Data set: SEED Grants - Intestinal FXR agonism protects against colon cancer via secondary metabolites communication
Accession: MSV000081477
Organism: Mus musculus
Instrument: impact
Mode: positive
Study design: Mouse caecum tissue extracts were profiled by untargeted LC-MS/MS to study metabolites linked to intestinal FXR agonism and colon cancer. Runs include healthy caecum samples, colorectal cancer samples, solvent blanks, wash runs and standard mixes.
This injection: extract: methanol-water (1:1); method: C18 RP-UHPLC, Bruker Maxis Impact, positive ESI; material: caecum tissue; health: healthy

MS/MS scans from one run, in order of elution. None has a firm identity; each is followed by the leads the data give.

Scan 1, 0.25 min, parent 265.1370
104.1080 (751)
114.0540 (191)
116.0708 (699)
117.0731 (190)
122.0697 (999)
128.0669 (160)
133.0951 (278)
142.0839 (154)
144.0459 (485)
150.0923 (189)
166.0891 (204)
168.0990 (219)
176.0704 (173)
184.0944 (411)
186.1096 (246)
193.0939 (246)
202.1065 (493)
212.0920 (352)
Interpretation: Losses from the precursor: C5H8O4 to 133.0951.

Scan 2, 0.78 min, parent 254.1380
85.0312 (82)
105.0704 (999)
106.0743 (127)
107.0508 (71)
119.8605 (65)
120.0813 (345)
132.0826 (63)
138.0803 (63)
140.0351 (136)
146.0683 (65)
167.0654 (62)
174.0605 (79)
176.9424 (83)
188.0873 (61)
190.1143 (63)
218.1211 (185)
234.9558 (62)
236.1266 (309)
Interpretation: Losses from the precursor: H2O to 236.1266. Fragments with one fitting formula: 120.0813 C8H10N+, 105.0704 C8H9+.

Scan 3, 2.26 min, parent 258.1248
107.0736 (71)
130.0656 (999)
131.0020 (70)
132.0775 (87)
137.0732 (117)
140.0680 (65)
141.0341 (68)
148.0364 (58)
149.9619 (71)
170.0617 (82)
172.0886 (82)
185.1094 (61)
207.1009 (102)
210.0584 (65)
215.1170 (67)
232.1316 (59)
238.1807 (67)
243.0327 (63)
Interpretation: Tentative composition C14H16N3O2+. A better scan would help confirm this. (p = 0.73).
Assigned peaks: 215.1170 C13H15N2O+ (loss of HNCO); 207.1009 C10H13N3O2+•; 132.0775 C4H10N3O2+; 130.0656 C9H8N+
Chance of each structure for C14H15N3O2 [M+H]+: Indolemycin, CN=C1N=C(O)C(C(C)c2c[nH]c3ccccc23)O1, p=0.30; not listed, p=0.70

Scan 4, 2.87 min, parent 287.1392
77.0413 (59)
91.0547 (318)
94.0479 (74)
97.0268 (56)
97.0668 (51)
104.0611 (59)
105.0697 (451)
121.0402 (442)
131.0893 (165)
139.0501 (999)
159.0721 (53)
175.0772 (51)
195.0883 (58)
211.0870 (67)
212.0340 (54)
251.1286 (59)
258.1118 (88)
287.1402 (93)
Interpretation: C16H19N2O3+; most likely C16H18N2O3 as [M+H]+. No structure assigned. (p = 0.78).
Assigned peaks: 287.1402 precursor; 258.1118 C15H16NO3+ (loss of CH3N); 211.0870 C13H11N2O+ (loss of C3H8O2); 139.0501 C6H7N2O2+; 121.0402 C6H5N2O+; 105.0697 C8H9+; 91.0547 C7H7+

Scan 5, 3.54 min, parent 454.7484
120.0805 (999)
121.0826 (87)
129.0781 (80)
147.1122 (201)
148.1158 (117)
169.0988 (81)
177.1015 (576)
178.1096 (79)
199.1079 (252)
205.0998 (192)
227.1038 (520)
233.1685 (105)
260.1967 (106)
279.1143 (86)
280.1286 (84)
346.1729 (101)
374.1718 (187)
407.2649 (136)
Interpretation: Fragments with one fitting formula: 147.1122 C6H15N2O2+, 120.0805 C8H10N+.

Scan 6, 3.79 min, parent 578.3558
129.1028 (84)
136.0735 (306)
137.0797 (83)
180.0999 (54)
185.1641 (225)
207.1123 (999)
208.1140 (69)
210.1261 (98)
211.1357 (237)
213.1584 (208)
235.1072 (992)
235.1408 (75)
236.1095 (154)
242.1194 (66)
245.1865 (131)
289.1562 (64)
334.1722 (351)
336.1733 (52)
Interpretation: C29H48N5O7+; most likely C29H47N5O7 as [M+H]+. No structure assigned. A better scan would help confirm this. (p = 0.87).
Assigned peaks: 334.1722 C12H24N5O6+; 245.1865 C12H25N2O3+; 235.1408 C8H19N4O4+; 235.1072 C12H15N2O3+; 211.1357 C15H17N+•; 207.1123 C11H15N2O2+; 185.1641 C10H21N2O+; 129.1028 C6H13N2O+

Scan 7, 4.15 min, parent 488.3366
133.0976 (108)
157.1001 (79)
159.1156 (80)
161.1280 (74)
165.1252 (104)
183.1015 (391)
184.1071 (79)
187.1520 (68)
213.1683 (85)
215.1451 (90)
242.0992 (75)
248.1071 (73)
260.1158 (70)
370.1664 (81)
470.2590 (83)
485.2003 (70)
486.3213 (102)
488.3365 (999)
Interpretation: Tentative composition C29H46NO5+.

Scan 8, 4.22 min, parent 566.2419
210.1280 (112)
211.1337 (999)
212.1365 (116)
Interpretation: Not annotated.

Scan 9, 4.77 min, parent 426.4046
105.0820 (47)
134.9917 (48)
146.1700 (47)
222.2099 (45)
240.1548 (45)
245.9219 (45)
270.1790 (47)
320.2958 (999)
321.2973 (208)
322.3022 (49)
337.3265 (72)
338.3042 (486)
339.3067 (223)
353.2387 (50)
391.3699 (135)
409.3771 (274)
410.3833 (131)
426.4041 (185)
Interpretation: C25H52N3O2+; most likely C25H51N3O2 as [M+H]+. No structure assigned. Much of the strong signal is not assigned to this ion.

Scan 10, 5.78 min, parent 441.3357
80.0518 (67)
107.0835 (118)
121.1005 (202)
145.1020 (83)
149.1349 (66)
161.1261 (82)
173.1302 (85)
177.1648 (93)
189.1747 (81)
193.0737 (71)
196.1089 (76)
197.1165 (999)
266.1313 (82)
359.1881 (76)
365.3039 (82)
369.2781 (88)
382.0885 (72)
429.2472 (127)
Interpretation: Tentative composition C29H45O3+. (p = 0.89).
Assigned peaks: 369.2781 C25H37O2+ (loss of C4H8O); 365.3039 C23H41O3+ (loss of C6H4); 197.1165 C11H17O3+; 145.1020 C11H13+; 121.1005 C9H13+

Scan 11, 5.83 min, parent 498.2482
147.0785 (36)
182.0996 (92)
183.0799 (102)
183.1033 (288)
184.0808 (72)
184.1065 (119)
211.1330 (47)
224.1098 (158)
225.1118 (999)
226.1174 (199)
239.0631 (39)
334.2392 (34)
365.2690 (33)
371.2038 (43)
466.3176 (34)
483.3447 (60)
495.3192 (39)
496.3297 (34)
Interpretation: Tentative composition C28H36NO7+. (p = 0.52).
Assigned peaks: 225.1118 C12H17O4+; 211.1330 C12H19O3+; 184.0808 C5H14NO6+; 183.1033 C13H13N+•; 183.0799 C13H11O+

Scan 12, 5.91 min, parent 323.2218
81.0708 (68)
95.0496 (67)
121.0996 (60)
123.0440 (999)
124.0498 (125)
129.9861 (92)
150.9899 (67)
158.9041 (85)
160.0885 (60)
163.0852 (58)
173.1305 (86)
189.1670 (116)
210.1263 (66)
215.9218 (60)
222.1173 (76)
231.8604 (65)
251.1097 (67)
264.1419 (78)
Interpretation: Tentative composition C19H31O4+. (p = 0.62).
Assigned peaks: 123.0440 C7H7O2+; 95.0496 C6H7O+; 81.0708 C6H9+

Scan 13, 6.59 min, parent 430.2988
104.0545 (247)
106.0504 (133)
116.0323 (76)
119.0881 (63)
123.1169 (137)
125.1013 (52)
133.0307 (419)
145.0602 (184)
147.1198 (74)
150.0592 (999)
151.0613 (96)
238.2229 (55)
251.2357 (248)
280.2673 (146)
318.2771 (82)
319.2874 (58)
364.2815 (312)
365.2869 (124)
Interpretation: Tentative composition C23H44NO4S+. A better scan would help confirm this.

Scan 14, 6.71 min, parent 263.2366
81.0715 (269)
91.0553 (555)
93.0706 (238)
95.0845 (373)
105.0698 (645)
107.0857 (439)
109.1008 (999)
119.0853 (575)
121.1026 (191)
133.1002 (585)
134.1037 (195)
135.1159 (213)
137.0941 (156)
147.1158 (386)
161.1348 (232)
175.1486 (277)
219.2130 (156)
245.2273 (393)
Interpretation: C18H31O+; most likely C18H32O2 as [M+H-H2O]+. No structure assigned. A better scan would help confirm this. (p = 0.75).
Assigned peaks: 175.1486 C13H19+ (loss of C5H12O); 147.1158 C11H15+; 135.1159 C10H15+; 133.1002 C10H13+; 119.0853 C9H11+; 109.1008 C8H13+; 107.0857 C8H11+; 105.0698 C8H9+; 95.0845 C7H11+; 93.0706 C7H9+

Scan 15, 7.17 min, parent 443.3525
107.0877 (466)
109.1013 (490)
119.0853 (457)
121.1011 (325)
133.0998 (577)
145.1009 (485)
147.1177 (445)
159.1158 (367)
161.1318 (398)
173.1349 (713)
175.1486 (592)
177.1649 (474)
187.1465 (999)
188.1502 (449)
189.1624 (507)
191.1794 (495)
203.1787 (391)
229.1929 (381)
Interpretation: The ion is C29H47O3+. A better scan would help confirm this.
